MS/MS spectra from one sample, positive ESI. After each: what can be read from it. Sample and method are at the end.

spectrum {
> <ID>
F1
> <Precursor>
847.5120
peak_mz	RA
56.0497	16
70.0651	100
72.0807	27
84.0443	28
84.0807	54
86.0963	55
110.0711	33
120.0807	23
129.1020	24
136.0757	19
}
Low-mass fragments fit 136.0757 C8H10NO+, 110.0711 C5H8N3+, 86.0963 C5H12N+, 84.0807 C5H10N+, 84.0443 C4H6NO+, 72.0807 C4H10N+, 70.0651 C4H8N+, 56.0497 C3H6N+. Often a marker: 136.0757 (tyrosine immonium), 110.0711 (histidine immonium), 86.0963 (leucine or isoleucine immonium); isomers are possible. No formula scored well. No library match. Retention 307 s.

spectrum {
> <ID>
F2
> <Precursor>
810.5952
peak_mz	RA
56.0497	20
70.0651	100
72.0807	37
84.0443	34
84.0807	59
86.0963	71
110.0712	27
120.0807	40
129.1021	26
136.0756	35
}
Low-mass fragments fit 136.0756 C8H10NO+, 110.0712 C5H8N3+, 86.0963 C5H12N+, 84.0807 C5H10N+, 84.0443 C4H6NO+, 72.0807 C4H10N+, 70.0651 C4H8N+, 56.0497 C3H6N+. Often a marker: 136.0756 (tyrosine immonium), 110.0712 (histidine immonium), 86.0963 (leucine or isoleucine immonium); isomers are possible. No formula scored well. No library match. Retention 301 s.

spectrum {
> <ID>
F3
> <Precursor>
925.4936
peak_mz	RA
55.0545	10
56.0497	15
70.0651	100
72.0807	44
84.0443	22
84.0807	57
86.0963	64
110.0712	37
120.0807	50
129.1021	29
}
Low-mass fragments fit 110.0712 C5H8N3+, 86.0963 C5H12N+, 84.0807 C5H10N+, 84.0443 C4H6NO+, 72.0807 C4H10N+, 70.0651 C4H8N+, 56.0497 C3H6N+, 55.0545 C4H7+. Often a marker: 110.0712 (histidine immonium), 86.0963 (leucine or isoleucine immonium), 84.0807 (lysine or pipecolate immonium); isomers are possible. No formula scored well. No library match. Retention 305 s.

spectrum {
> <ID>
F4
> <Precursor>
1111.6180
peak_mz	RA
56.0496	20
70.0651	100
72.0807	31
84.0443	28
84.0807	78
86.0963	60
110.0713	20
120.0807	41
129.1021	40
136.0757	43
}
Low-mass fragments fit 136.0757 C8H10NO+, 110.0713 C5H8N3+, 86.0963 C5H12N+, 84.0807 C5H10N+, 84.0443 C4H6NO+, 72.0807 C4H10N+, 70.0651 C4H8N+, 56.0496 C3H6N+. Often a marker: 136.0757 (tyrosine immonium), 110.0713 (histidine immonium), 86.0963 (leucine or isoleucine immonium); isomers are possible. No formula scored well. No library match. Retention 302 s.

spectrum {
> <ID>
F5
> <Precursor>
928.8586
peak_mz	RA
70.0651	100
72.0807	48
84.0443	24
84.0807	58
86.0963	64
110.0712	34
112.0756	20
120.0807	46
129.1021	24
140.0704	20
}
Low-mass fragments fit 140.0704 C7H10NO2+, 112.0756 C6H10NO+, 110.0712 C5H8N3+, 86.0963 C5H12N+, 84.0807 C5H10N+, 84.0443 C4H6NO+, 72.0807 C4H10N+, 70.0651 C4H8N+. Often a marker: 110.0712 (histidine immonium), 86.0963 (leucine or isoleucine immonium), 84.0807 (lysine or pipecolate immonium); isomers are possible. No formula scored well. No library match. Retention 304 s.

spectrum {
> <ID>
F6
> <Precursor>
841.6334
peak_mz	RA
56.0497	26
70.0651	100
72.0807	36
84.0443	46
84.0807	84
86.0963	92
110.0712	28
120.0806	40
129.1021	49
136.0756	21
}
Low-mass fragments fit 136.0756 C8H10NO+, 110.0712 C5H8N3+, 86.0963 C5H12N+, 84.0807 C5H10N+, 84.0443 C4H6NO+, 72.0807 C4H10N+, 70.0651 C4H8N+, 56.0497 C3H6N+. Often a marker: 136.0756 (tyrosine immonium), 110.0712 (histidine immonium), 86.0963 (leucine or isoleucine immonium); isomers are possible. No formula scored well. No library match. Retention 301 s.

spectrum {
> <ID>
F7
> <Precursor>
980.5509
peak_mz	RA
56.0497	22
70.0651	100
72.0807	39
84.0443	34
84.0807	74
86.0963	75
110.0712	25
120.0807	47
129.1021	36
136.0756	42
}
Low-mass fragments fit 136.0756 C8H10NO+, 110.0712 C5H8N3+, 86.0963 C5H12N+, 84.0807 C5H10N+, 84.0443 C4H6NO+, 72.0807 C4H10N+, 70.0651 C4H8N+, 56.0497 C3H6N+. Often a marker: 136.0756 (tyrosine immonium), 110.0712 (histidine immonium), 86.0963 (leucine or isoleucine immonium); isomers are possible. No formula scored well. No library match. Retention 302 s.

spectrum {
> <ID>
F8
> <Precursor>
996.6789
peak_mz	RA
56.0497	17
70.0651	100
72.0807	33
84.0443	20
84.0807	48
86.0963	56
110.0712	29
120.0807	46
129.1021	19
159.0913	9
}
Low-mass fragments fit 159.0913 C10H11N2+, 110.0712 C5H8N3+, 86.0963 C5H12N+, 84.0807 C5H10N+, 84.0443 C4H6NO+, 72.0807 C4H10N+, 70.0651 C4H8N+, 56.0497 C3H6N+. Often a marker: 110.0712 (histidine immonium), 86.0963 (leucine or isoleucine immonium), 84.0807 (lysine or pipecolate immonium); isomers are possible. No formula scored well. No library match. Retention 303 s.

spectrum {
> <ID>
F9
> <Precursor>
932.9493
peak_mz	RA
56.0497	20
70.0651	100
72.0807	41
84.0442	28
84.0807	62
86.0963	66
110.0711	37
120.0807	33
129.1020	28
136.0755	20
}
Low-mass fragments fit 136.0755 C8H10NO+, 110.0711 C5H8N3+, 86.0963 C5H12N+, 84.0807 C5H10N+, 84.0442 C4H6NO+, 72.0807 C4H10N+, 70.0651 C4H8N+, 56.0497 C3H6N+. Often a marker: 136.0755 (tyrosine immonium), 110.0711 (histidine immonium), 86.0963 (leucine or isoleucine immonium); isomers are possible. No formula scored well. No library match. Retention 302 s.

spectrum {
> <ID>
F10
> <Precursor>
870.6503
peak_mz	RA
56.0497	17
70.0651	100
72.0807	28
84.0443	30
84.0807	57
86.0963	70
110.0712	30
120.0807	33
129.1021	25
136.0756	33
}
Low-mass fragments fit 136.0756 C8H10NO+, 110.0712 C5H8N3+, 86.0963 C5H12N+, 84.0807 C5H10N+, 84.0443 C4H6NO+, 72.0807 C4H10N+, 70.0651 C4H8N+, 56.0497 C3H6N+. Often a marker: 136.0756 (tyrosine immonium), 110.0712 (histidine immonium), 86.0963 (leucine or isoleucine immonium); isomers are possible. No formula scored well. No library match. Retention 301 s.

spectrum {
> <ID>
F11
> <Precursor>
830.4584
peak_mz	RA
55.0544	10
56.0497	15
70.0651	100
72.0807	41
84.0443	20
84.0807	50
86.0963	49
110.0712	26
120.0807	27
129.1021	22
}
Low-mass fragments fit 110.0712 C5H8N3+, 86.0963 C5H12N+, 84.0807 C5H10N+, 84.0443 C4H6NO+, 72.0807 C4H10N+, 70.0651 C4H8N+, 56.0497 C3H6N+, 55.0544 C4H7+. Often a marker: 110.0712 (histidine immonium), 86.0963 (leucine or isoleucine immonium), 84.0807 (lysine or pipecolate immonium); isomers are possible. No formula scored well. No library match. Retention 307 s.

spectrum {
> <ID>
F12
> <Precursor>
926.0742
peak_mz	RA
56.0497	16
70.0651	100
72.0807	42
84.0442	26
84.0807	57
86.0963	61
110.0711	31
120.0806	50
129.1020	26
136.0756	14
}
Low-mass fragments fit 136.0756 C8H10NO+, 110.0711 C5H8N3+, 86.0963 C5H12N+, 84.0807 C5H10N+, 84.0442 C4H6NO+, 72.0807 C4H10N+, 70.0651 C4H8N+, 56.0497 C3H6N+. Often a marker: 110.0711 (histidine immonium), 86.0963 (leucine or isoleucine immonium), 84.0807 (lysine or pipecolate immonium); isomers are possible. No formula scored well. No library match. Retention 306 s.

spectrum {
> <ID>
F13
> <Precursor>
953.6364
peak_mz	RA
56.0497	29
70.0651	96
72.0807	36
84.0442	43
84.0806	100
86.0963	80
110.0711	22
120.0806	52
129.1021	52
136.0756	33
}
Low-mass fragments fit 136.0756 C8H10NO+, 110.0711 C5H8N3+, 86.0963 C5H12N+, 84.0806 C5H10N+, 84.0442 C4H6NO+, 72.0807 C4H10N+, 70.0651 C4H8N+, 56.0497 C3H6N+. Often a marker: 136.0756 (tyrosine immonium), 110.0711 (histidine immonium), 86.0963 (leucine or isoleucine immonium); isomers are possible. No formula scored well. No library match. Retention 306 s.

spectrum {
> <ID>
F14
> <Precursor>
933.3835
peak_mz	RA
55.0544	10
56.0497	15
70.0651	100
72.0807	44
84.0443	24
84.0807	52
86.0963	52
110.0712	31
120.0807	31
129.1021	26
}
C42H61N8O12S2+; most likely C21H30N4O6S as [2M+H]+. No structure assigned. Another ion of the same compound would help confirm this. Retention 306 s.
Peak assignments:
  m/z 55.0544 C4H7+
  m/z 56.0497 C3H6N+
  m/z 70.0651 C4H8N+
  m/z 72.0807 C4H10N+
  m/z 84.0443 C4H6NO+
  m/z 84.0807 C5H10N+
  m/z 86.0963 C5H12N+
  m/z 110.0712 C5H8N3+

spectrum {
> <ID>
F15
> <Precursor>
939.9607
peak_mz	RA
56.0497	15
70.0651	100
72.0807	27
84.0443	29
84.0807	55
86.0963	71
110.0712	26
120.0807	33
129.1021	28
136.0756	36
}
Low-mass fragments fit 136.0756 C8H10NO+, 110.0712 C5H8N3+, 86.0963 C5H12N+, 84.0807 C5H10N+, 84.0443 C4H6NO+, 72.0807 C4H10N+, 70.0651 C4H8N+, 56.0497 C3H6N+. Often a marker: 136.0756 (tyrosine immonium), 110.0712 (histidine immonium), 86.0963 (leucine or isoleucine immonium); isomers are possible. No formula scored well. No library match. Retention 301 s.

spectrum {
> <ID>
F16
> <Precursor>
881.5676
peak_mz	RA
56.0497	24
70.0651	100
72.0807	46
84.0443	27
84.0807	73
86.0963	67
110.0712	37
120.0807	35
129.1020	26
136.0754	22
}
Low-mass fragments fit 136.0754 C8H10NO+, 110.0712 C5H8N3+, 86.0963 C5H12N+, 84.0807 C5H10N+, 84.0443 C4H6NO+, 72.0807 C4H10N+, 70.0651 C4H8N+, 56.0497 C3H6N+. Often a marker: 136.0754 (tyrosine immonium), 110.0712 (histidine immonium), 86.0963 (leucine or isoleucine immonium); isomers are possible. No formula scored well. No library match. Retention 302 s.

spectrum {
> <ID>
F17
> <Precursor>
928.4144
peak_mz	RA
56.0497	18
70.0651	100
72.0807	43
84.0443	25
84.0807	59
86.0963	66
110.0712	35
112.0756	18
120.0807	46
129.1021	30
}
Low-mass fragments fit 112.0756 C6H10NO+, 110.0712 C5H8N3+, 86.0963 C5H12N+, 84.0807 C5H10N+, 84.0443 C4H6NO+, 72.0807 C4H10N+, 70.0651 C4H8N+, 56.0497 C3H6N+. Often a marker: 110.0712 (histidine immonium), 86.0963 (leucine or isoleucine immonium), 84.0807 (lysine or pipecolate immonium); isomers are possible. No formula scored well. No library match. Retention 304 s.

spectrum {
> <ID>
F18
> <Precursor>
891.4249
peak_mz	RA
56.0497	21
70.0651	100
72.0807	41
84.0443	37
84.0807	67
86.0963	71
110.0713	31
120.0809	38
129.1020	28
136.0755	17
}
Low-mass fragments fit 136.0755 C8H10NO+, 110.0713 C5H8N3+, 86.0963 C5H12N+, 84.0807 C5H10N+, 84.0443 C4H6NO+, 72.0807 C4H10N+, 70.0651 C4H8N+, 56.0497 C3H6N+. Often a marker: 136.0755 (tyrosine immonium), 110.0713 (histidine immonium), 86.0963 (leucine or isoleucine immonium); isomers are possible. No formula scored well. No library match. Retention 305 s.

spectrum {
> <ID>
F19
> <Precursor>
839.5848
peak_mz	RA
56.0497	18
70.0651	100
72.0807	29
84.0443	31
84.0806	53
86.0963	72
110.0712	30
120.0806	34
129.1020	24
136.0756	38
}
Low-mass fragments fit 136.0756 C8H10NO+, 110.0712 C5H8N3+, 86.0963 C5H12N+, 84.0806 C5H10N+, 84.0443 C4H6NO+, 72.0807 C4H10N+, 70.0651 C4H8N+, 56.0497 C3H6N+. Often a marker: 136.0756 (tyrosine immonium), 110.0712 (histidine immonium), 86.0963 (leucine or isoleucine immonium); isomers are possible. No formula scored well. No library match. Retention 300 s.

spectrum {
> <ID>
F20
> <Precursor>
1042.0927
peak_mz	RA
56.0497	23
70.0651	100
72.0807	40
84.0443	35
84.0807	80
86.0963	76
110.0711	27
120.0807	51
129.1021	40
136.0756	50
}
Low-mass fragments fit 136.0756 C8H10NO+, 110.0711 C5H8N3+, 86.0963 C5H12N+, 84.0807 C5H10N+, 84.0443 C4H6NO+, 72.0807 C4H10N+, 70.0651 C4H8N+, 56.0497 C3H6N+. Often a marker: 136.0756 (tyrosine immonium), 110.0711 (histidine immonium), 86.0963 (leucine or isoleucine immonium); isomers are possible. No formula scored well. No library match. Retention 305 s.

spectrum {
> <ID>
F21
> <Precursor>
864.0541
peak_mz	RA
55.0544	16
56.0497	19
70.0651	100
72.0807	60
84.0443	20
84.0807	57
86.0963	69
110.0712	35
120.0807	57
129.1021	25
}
Low-mass fragments fit 110.0712 C5H8N3+, 86.0963 C5H12N+, 84.0807 C5H10N+, 84.0443 C4H6NO+, 72.0807 C4H10N+, 70.0651 C4H8N+, 56.0497 C3H6N+, 55.0544 C4H7+. Often a marker: 110.0712 (histidine immonium), 86.0963 (leucine or isoleucine immonium), 84.0807 (lysine or pipecolate immonium); isomers are possible. No formula scored well. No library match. Retention 301 s.

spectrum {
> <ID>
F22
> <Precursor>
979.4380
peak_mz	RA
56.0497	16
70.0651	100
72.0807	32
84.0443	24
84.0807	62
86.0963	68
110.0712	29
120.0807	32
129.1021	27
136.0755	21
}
Low-mass fragments fit 136.0755 C8H10NO+, 110.0712 C5H8N3+, 86.0963 C5H12N+, 84.0807 C5H10N+, 84.0443 C4H6NO+, 72.0807 C4H10N+, 70.0651 C4H8N+, 56.0497 C3H6N+. Often a marker: 136.0755 (tyrosine immonium), 110.0712 (histidine immonium), 86.0963 (leucine or isoleucine immonium); isomers are possible. No formula scored well. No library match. Retention 305 s.

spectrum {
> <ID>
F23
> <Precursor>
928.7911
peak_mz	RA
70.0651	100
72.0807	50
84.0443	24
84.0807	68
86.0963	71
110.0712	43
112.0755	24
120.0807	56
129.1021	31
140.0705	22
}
Low-mass fragments fit 140.0705 C7H10NO2+, 112.0755 C6H10NO+, 110.0712 C5H8N3+, 86.0963 C5H12N+, 84.0807 C5H10N+, 84.0443 C4H6NO+, 72.0807 C4H10N+, 70.0651 C4H8N+. Often a marker: 110.0712 (histidine immonium), 86.0963 (leucine or isoleucine immonium), 84.0807 (lysine or pipecolate immonium); isomers are possible. No formula scored well. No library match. Retention 306 s.

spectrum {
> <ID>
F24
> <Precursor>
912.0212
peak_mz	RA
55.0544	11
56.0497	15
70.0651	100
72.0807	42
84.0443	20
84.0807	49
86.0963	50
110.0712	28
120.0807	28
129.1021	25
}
Low-mass fragments fit 110.0712 C5H8N3+, 86.0963 C5H12N+, 84.0807 C5H10N+, 84.0443 C4H6NO+, 72.0807 C4H10N+, 70.0651 C4H8N+, 56.0497 C3H6N+, 55.0544 C4H7+. Often a marker: 110.0712 (histidine immonium), 86.0963 (leucine or isoleucine immonium), 84.0807 (lysine or pipecolate immonium); isomers are possible. No formula scored well. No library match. Retention 307 s.

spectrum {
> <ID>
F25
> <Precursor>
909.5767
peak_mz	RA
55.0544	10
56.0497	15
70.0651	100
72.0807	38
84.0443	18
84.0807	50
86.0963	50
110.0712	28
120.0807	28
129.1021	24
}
Low-mass fragments fit 110.0712 C5H8N3+, 86.0963 C5H12N+, 84.0807 C5H10N+, 84.0443 C4H6NO+, 72.0807 C4H10N+, 70.0651 C4H8N+, 56.0497 C3H6N+, 55.0544 C4H7+. Often a marker: 110.0712 (histidine immonium), 86.0963 (leucine or isoleucine immonium), 84.0807 (lysine or pipecolate immonium); isomers are possible. No formula scored well. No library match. Retention 307 s.

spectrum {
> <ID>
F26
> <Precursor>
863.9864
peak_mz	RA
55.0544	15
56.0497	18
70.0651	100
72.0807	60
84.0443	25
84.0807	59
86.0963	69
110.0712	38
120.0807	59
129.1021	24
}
Low-mass fragments fit 110.0712 C5H8N3+, 86.0963 C5H12N+, 84.0807 C5H10N+, 84.0443 C4H6NO+, 72.0807 C4H10N+, 70.0651 C4H8N+, 56.0497 C3H6N+, 55.0544 C4H7+. Often a marker: 110.0712 (histidine immonium), 86.0963 (leucine or isoleucine immonium), 84.0807 (lysine or pipecolate immonium); isomers are possible. No formula scored well. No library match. Retention 302 s.

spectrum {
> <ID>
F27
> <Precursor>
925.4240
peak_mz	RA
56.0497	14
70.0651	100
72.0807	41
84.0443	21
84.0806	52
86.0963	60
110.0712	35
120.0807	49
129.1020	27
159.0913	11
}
Low-mass fragments fit 159.0913 C10H11N2+, 110.0712 C5H8N3+, 86.0963 C5H12N+, 84.0806 C5H10N+, 84.0443 C4H6NO+, 72.0807 C4H10N+, 70.0651 C4H8N+, 56.0497 C3H6N+. Often a marker: 110.0712 (histidine immonium), 86.0963 (leucine or isoleucine immonium), 84.0806 (lysine or pipecolate immonium); isomers are possible. No formula scored well. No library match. Retention 303 s.

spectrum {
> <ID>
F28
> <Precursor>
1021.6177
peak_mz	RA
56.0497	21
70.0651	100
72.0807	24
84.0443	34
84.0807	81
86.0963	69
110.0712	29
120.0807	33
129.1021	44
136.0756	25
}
Low-mass fragments fit 136.0756 C8H10NO+, 110.0712 C5H8N3+, 86.0963 C5H12N+, 84.0807 C5H10N+, 84.0443 C4H6NO+, 72.0807 C4H10N+, 70.0651 C4H8N+, 56.0497 C3H6N+. Often a marker: 136.0756 (tyrosine immonium), 110.0712 (histidine immonium), 86.0963 (leucine or isoleucine immonium); isomers are possible. No formula scored well. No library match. Retention 303 s.

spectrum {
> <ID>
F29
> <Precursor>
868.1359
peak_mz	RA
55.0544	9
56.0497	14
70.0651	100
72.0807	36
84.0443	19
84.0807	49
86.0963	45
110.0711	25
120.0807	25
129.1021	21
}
Low-mass fragments fit 110.0711 C5H8N3+, 86.0963 C5H12N+, 84.0807 C5H10N+, 84.0443 C4H6NO+, 72.0807 C4H10N+, 70.0651 C4H8N+, 56.0497 C3H6N+, 55.0544 C4H7+. Often a marker: 110.0711 (histidine immonium), 86.0963 (leucine or isoleucine immonium), 84.0807 (lysine or pipecolate immonium); isomers are possible. No formula scored well. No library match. Retention 307 s.

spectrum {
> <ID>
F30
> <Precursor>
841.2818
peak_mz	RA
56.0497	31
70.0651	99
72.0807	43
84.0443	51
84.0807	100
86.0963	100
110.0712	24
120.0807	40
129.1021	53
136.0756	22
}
Low-mass fragments fit 136.0756 C8H10NO+, 110.0712 C5H8N3+, 86.0963 C5H12N+, 84.0807 C5H10N+, 84.0443 C4H6NO+, 72.0807 C4H10N+, 70.0651 C4H8N+, 56.0497 C3H6N+. Often a marker: 136.0756 (tyrosine immonium), 110.0712 (histidine immonium), 86.0963 (leucine or isoleucine immonium); isomers are possible. No formula scored well. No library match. Retention 303 s.

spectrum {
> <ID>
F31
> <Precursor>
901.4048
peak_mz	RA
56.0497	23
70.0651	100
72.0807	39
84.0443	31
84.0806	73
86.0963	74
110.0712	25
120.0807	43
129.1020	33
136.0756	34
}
Low-mass fragments fit 136.0756 C8H10NO+, 110.0712 C5H8N3+, 86.0963 C5H12N+, 84.0806 C5H10N+, 84.0443 C4H6NO+, 72.0807 C4H10N+, 70.0651 C4H8N+, 56.0497 C3H6N+. Often a marker: 136.0756 (tyrosine immonium), 110.0712 (histidine immonium), 86.0963 (leucine or isoleucine immonium); isomers are possible. No formula scored well. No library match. Retention 304 s.

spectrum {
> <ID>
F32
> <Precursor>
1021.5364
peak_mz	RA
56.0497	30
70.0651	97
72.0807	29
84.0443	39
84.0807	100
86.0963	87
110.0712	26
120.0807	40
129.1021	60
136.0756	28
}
Low-mass fragments fit 136.0756 C8H10NO+, 110.0712 C5H8N3+, 86.0963 C5H12N+, 84.0807 C5H10N+, 84.0443 C4H6NO+, 72.0807 C4H10N+, 70.0651 C4H8N+, 56.0497 C3H6N+. Often a marker: 136.0756 (tyrosine immonium), 110.0712 (histidine immonium), 86.0963 (leucine or isoleucine immonium); isomers are possible. No formula scored well. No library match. Retention 305 s.

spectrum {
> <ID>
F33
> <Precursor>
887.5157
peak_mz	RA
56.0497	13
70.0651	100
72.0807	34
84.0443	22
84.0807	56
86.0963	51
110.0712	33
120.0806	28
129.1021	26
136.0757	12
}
Low-mass fragments fit 136.0757 C8H10NO+, 110.0712 C5H8N3+, 86.0963 C5H12N+, 84.0807 C5H10N+, 84.0443 C4H6NO+, 72.0807 C4H10N+, 70.0651 C4H8N+, 56.0497 C3H6N+. Often a marker: 110.0712 (histidine immonium), 86.0963 (leucine or isoleucine immonium), 84.0807 (lysine or pipecolate immonium); isomers are possible. No formula scored well. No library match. Retention 306 s.

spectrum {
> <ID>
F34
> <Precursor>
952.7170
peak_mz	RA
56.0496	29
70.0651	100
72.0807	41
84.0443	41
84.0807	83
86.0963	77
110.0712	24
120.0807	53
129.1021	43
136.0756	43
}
Low-mass fragments fit 136.0756 C8H10NO+, 110.0712 C5H8N3+, 86.0963 C5H12N+, 84.0807 C5H10N+, 84.0443 C4H6NO+, 72.0807 C4H10N+, 70.0651 C4H8N+, 56.0496 C3H6N+. Often a marker: 136.0756 (tyrosine immonium), 110.0712 (histidine immonium), 86.0963 (leucine or isoleucine immonium); isomers are possible. No formula scored well. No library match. Retention 301 s.

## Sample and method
Organism or sample type: Mus musculus
Mass spectrometer: Q Exactive
Study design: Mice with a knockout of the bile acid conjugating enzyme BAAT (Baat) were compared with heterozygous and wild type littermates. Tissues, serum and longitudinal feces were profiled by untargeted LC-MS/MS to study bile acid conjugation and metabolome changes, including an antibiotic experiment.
Extract: 70% methanol
Genotype: wild type
Material: liver
Project: BAAT knockout mouse metabolome
